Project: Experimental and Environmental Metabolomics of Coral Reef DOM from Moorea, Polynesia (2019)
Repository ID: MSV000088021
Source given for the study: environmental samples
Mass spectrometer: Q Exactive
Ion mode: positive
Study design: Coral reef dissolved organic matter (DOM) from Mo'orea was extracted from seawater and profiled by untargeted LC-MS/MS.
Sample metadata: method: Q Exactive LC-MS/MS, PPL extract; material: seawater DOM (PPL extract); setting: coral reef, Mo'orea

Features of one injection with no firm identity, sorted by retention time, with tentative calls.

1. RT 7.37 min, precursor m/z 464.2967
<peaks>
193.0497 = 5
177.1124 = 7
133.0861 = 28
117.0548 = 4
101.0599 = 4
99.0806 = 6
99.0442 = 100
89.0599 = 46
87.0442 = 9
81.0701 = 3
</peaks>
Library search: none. Candidate ion formulas, none certain: C21H42N3O8+ 0.24. Low-mass fragments fit 133.0861 C6H13O3+, 99.0806 C6H11O+, 99.0442 C5H7O2+, 89.0599 C4H9O2+, 87.0442 C4H7O2+.

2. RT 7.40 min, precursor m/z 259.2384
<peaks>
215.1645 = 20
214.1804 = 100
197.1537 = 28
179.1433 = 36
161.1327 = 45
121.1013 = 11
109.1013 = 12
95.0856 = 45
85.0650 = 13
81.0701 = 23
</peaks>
Ion formula probably C14H31N2O2+. Another ion of the same compound would help confirm this. Estimated probability 0.60.
Peaks:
- m/z 81.0701 C6H9+
- m/z 85.0650 C5H9O+
- m/z 95.0856 C7H11+
- m/z 109.1013 C8H13+
- m/z 121.1013 C9H13+
- m/z 214.1804 C12H24NO2+ (loss of C2H7N)

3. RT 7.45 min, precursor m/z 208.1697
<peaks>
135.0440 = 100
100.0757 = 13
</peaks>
Ion formula probably C13H22NO+.

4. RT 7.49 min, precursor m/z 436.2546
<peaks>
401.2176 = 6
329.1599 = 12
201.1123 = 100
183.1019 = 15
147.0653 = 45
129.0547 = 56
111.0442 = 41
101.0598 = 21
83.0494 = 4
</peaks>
Tentatively (AA-BD)2 linear, O=C(O)CCCCC(=O)OCCCCOC(=O)CCCCC(=O)OCCCCO (C20H34O9, [M+NH4]+). Class: Hydroxy acids and derivatives. Estimated probability 0.63.
Ranked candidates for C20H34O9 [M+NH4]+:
- (AA-BD)2 linear, O=C(O)CCCCC(=O)OCCCCOC(=O)CCCCC(=O)OCCCCO 0.63
- something else 0.37
Peaks:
- m/z 83.0494 C5H7O+
- m/z 101.0598 C5H9O2+
- m/z 111.0442 C6H7O2+
- m/z 129.0547 C6H9O3+
- m/z 147.0653 C6H11O4+
- m/z 183.1019 C10H15O3+
- m/z 201.1123 C10H17O4+
- m/z 401.2176 C20H33O8+ (loss of H2O + NH3)

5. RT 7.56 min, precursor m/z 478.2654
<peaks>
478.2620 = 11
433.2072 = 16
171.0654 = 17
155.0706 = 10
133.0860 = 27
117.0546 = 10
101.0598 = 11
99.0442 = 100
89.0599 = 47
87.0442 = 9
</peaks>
C22H40NO10+; most likely C22H36O10 as [M+NH4]+. No structure assigned. This scan alone may not settle the call. Estimated probability 0.77.
Peaks:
- m/z 87.0442 C4H7O2+
- m/z 89.0599 C4H9O2+
- m/z 99.0442 C5H7O2+
- m/z 101.0598 C5H9O2+
- m/z 117.0546 C5H9O3+
- m/z 133.0860 C6H13O3+
- m/z 155.0706 C8H11O3+
- m/z 171.0654 C8H11O4+
- m/z 433.2072 C20H33O10+ (loss of C2H7N)
- m/z 478.2620 precursor

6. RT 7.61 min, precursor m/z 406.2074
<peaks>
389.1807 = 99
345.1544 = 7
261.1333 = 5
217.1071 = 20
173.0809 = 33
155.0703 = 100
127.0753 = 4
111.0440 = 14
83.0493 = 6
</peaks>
Tentatively 1,4,7,14,17-pentaoxacyclotricosane-8,13,18,23-tetrone, O=C1CCCCC(=O)OCCOC(=O)CCCCC(=O)OCCOCCO1 (C18H28O9, [M+NH4]+). Class: Carboxylic acids and derivatives. Estimated probability 0.64.
Ranked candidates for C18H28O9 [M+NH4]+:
- 1,4,7,14,17-pentaoxacyclotricosane-8,13,18,23-tetrone, O=C1CCCCC(=O)OCCOC(=O)CCCCC(=O)OCCOCCO1 0.64
- something else 0.36
Peaks:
- m/z 83.0493 C5H7O+
- m/z 111.0440 C6H7O2+
- m/z 155.0703 C8H11O3+
- m/z 173.0809 C8H13O4+
- m/z 217.1071 C10H17O5+
- m/z 261.1333 C12H21O6+
- m/z 345.1544 C16H25O8+ (loss of C2H7NO)
- m/z 389.1807 C18H29O9+ (loss of NH3)

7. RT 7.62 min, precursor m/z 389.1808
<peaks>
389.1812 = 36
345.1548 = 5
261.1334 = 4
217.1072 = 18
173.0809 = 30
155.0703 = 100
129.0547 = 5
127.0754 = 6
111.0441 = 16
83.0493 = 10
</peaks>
Ion formula probably C18H29O9+. Estimated probability 0.85.
Peaks:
- m/z 83.0493 C5H7O+
- m/z 111.0441 C6H7O2+
- m/z 127.0754 C7H11O2+
- m/z 129.0547 C6H9O3+
- m/z 155.0703 C8H11O3+
- m/z 173.0809 C8H13O4+
- m/z 217.1072 C10H17O5+
- m/z 345.1548 C16H25O8+ (loss of C2H4O)
- m/z 389.1812 precursor

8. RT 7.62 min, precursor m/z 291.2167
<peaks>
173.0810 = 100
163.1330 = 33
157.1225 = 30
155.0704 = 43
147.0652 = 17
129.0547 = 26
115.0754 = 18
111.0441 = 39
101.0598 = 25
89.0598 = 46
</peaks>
Ion formula probably C15H31O5+. Estimated probability 0.60.
Peaks:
- m/z 89.0598 C4H9O2+
- m/z 101.0598 C5H9O2+
- m/z 111.0441 C6H7O2+
- m/z 115.0754 C6H11O2+
- m/z 129.0547 C6H9O3+
- m/z 147.0652 C6H11O4+
- m/z 155.0704 C8H11O3+
- m/z 157.1225 C9H17O2+
- m/z 163.1330 C8H19O3+

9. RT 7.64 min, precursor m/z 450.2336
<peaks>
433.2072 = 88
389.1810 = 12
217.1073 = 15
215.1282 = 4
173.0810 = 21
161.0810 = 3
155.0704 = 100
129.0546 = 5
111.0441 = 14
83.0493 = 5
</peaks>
[M+NH4]+ of C20H32O10, probably 1,4,7,14,17,20-hexaoxacyclohexacosane-8,13,21,26-tetrone, O=C1CCCCC(=O)OCCOCCOC(=O)CCCCC(=O)OCCOCCO1. Class: Carboxylic acids and derivatives. Estimated probability 0.73.
Ranked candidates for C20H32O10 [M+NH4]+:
- 1,4,7,14,17,20-hexaoxacyclohexacosane-8,13,21,26-tetrone, O=C1CCCCC(=O)OCCOCCOC(=O)CCCCC(=O)OCCOCCO1 0.73
- something else 0.27
Peaks:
- m/z 83.0493 C5H7O+
- m/z 111.0441 C6H7O2+
- m/z 129.0546 C6H9O3+
- m/z 155.0704 C8H11O3+
- m/z 173.0810 C8H13O4+
- m/z 215.1282 C11H19O4+
- m/z 217.1073 C10H17O5+
- m/z 389.1810 C18H29O9+ (loss of C2H7NO)
- m/z 433.2072 C20H33O10+ (loss of NH3)

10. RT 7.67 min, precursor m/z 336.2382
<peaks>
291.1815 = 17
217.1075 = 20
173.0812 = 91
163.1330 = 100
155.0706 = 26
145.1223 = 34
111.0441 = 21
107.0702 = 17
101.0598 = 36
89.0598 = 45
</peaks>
C16H34NO6+; most likely C16H30O6 as [M+NH4]+. No structure assigned. Estimated probability 0.93.
Ranked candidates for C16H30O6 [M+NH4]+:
- 6-[2-(2-hexoxyethoxy)ethoxy]-6-oxohexanoic acid, CCCCCCOCCOCCOC(=O)CCCCC(=O)O 0.15
- CCCCOCCOCCOC(=O)CCCCC(=O)OCC (in silico) 0.04
- something else 0.81
Peaks:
- m/z 89.0598 C4H9O2+
- m/z 101.0598 C5H9O2+
- m/z 107.0702 C4H11O3+
- m/z 111.0441 C6H7O2+
- m/z 145.1223 C8H17O2+
- m/z 155.0706 C8H11O3+
- m/z 163.1330 C8H19O3+
- m/z 173.0812 C8H13O4+

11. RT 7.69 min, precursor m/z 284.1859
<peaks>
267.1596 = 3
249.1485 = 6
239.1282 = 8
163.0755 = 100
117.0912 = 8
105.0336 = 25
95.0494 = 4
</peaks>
C15H26NO4+; most likely C15H22O4 as [M+NH4]+. No structure assigned. Much of the strong signal is not assigned to this ion.

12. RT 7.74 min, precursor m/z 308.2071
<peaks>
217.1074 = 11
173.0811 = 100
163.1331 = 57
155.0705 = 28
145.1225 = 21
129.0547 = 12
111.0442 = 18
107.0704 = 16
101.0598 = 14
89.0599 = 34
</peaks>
The ion is C14H30NO6+. Estimated probability 1.00.
Peaks:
- m/z 89.0599 C4H9O2+
- m/z 101.0598 C5H9O2+
- m/z 107.0704 C4H11O3+
- m/z 111.0442 C6H7O2+
- m/z 129.0547 C6H9O3+
- m/z 145.1225 C8H17O2+
- m/z 155.0705 C8H11O3+
- m/z 163.1331 C8H19O3+

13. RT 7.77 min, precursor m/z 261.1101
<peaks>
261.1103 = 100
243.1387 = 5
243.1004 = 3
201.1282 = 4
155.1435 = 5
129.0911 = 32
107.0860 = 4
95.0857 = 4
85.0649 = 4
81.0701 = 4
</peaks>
C13H18NaO4+; most likely C13H18O4 as [M+Na]+. No structure assigned. This scan alone may not settle the call. Estimated probability 0.77.
Peaks:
- m/z 81.0701 C6H9+
- m/z 85.0649 C5H9O+
- m/z 95.0857 C7H11+
- m/z 107.0860 C8H11+
- m/z 129.0911 C7H13O2+
- m/z 261.1103 precursor

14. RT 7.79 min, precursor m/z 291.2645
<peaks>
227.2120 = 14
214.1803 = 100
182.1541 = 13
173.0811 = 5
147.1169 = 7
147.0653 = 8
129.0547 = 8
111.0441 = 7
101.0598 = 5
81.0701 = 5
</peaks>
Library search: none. No formula scored well.

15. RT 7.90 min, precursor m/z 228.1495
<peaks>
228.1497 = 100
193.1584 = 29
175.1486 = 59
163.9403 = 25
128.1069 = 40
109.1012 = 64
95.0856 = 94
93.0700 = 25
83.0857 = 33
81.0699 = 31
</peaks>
Ion formula probably C14H18N3+. Estimated probability 0.76.
Peaks:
- m/z 81.0699 C6H9+
- m/z 83.0857 C6H11+
- m/z 93.0700 C7H9+
- m/z 95.0856 C7H11+
- m/z 109.1012 C8H13+
- m/z 228.1497 precursor
